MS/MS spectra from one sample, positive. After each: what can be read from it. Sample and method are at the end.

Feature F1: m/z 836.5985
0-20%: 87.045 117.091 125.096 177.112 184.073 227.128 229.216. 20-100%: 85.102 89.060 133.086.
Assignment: Tentatively CCCCCCCCCCOCCOCCOCCOCCOCCOCCOCCOCCOCCOCCOCCOCCOCCOCCOCCO or a related isomer (C40H82O16, [M+NH4]+). Likely class: Organooxygen compounds. Eluted at 311 s.
Peak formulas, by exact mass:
  m/z 85.102 C6H13+
  m/z 87.045 C4H7O2+
  m/z 89.060 C4H9O2+
  m/z 117.091 C6H13O2+
  m/z 133.086 C6H13O3+
  m/z 177.112 C8H17O4+
  m/z 227.128 C12H19O4+
  m/z 229.216 C14H29O2+
Ranked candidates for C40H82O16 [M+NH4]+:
  CCCCCCCCCCOCCOCCOCCOCCOCCOCCOCCOCCOCCOCCOCCOCCOCCOCCOCCO: 0.43
  none of these: 0.57

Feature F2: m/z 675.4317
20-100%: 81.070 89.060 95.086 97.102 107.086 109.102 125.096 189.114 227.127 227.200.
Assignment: Candidate ion formulas, none certain: C35H63O12+ (95% of fragment height). If right, neutral C35H62O12, [M+H]+. If C35H63O12+: main product ions: 227.200 C14H27O2+, 227.127 C12H19O4+, 109.102 C8H13+, 107.086 C8H11+, 97.102 C7H13+, 95.086 C7H11+, 89.060 C4H9O2+, 81.070 C6H9+. Eluted at 308 s.

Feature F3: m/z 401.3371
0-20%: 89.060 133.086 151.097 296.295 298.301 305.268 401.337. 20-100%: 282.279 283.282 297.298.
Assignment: Ion formula probably C22H45N2O4+. Eluted at 308 s.
Peak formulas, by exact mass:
  m/z 151.097 C6H15O4+
  m/z 282.279 C18H36NO+ (loss of C4H9NO3)
  m/z 296.295 C19H38NO+ (loss of C3H7NO3)
  m/z 305.268 C17H37O4+ (loss of C5H8N2)
  m/z 401.337 C22H45N2O4+ precursor
Ranked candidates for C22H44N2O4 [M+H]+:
  CCCCCCCCCCCCCCCC(=O)NCCN(CCO)CC(=O)O: 0.45
  none of these: 0.55

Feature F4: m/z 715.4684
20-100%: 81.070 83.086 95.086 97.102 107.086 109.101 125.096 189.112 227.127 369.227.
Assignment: By mass alone: 109.101 C8H13+, 107.086 C8H11+, 97.102 C7H13+, 95.086 C7H11+, 83.086 C6H11+, 81.070 C6H9+. Eluted at 309 s.

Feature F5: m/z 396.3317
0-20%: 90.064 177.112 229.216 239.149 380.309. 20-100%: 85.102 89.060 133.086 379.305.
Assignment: Tentatively 2-[2-[2-[2-(2-decoxyethoxy)ethoxy]ethoxy]ethoxy]ethanol, CCCCCCCCCCOCCOCCOCCOCCOCCO or a related isomer (C20H42O6, [M+NH4]+). Likely class: Organooxygen compounds. Eluted at 315 s.
Peak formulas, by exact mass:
  m/z 85.102 C6H13+
  m/z 89.060 C4H9O2+
  m/z 133.086 C6H13O3+
  m/z 177.112 C8H17O4+
  m/z 239.149 C10H23O6+ (loss of C10H23N)
  m/z 379.305 C20H43O6+ (loss of NH3)
Ranked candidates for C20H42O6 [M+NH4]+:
  2-[2-[2-[2-(2-decoxyethoxy)ethoxy]ethoxy]ethoxy]ethanol, CCCCCCCCCCOCCOCCOCCOCCOCCO: 0.51
  CCCCC(C)CCCCOCCOCCOCCOCCOCCO: 0.06
  CCCCCCC(C)CCOCCOCCOCCOCCOCCO: 0.05
  CC(C)CCCCCCCOCCOCCOCCOCCOCCO: 0.04
  CCCCCC(C)CCCOCCOCCOCCOCCOCCO: 0.04
  none of these: 0.30

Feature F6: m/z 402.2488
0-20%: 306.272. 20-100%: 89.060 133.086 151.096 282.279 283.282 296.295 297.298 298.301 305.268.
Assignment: By mass alone: 133.086 C6H13O3+, 89.060 C4H9O2+. Eluted at 310 s.

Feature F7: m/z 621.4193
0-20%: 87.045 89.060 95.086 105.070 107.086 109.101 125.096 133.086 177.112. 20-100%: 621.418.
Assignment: C30H62NaO11+; most likely C30H62O11 as [M+Na]+. No structure assigned. Another ion of the same compound would help confirm this. Eluted at 314 s.
Peak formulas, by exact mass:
  m/z 87.045 C4H7O2+
  m/z 89.060 C4H9O2+
  m/z 95.086 C7H11+
  m/z 105.070 C8H9+
  m/z 107.086 C8H11+
  m/z 109.101 C8H13+
  m/z 133.086 C6H13O3+
  m/z 177.112 C8H17O4+
  m/z 621.418 C30H62NaO11+ precursor

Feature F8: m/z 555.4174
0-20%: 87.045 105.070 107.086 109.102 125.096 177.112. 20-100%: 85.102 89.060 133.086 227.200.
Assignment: By mass alone: 133.086 C6H13O3+, 109.102 C8H13+, 107.086 C8H11+, 105.070 C8H9+, 89.060 C4H9O2+, 87.045 C4H7O2+, 85.102 C6H13+. Eluted at 315 s.

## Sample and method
Organism: Homo sapiens
MS platform: Q Exactive
Preparation in this study: Skin swabs extracted and analysed by untargeted LC-MS/MS on a Q Exactive.
Run details: material: skin swab
Title: MS Person Group 2
Keywords: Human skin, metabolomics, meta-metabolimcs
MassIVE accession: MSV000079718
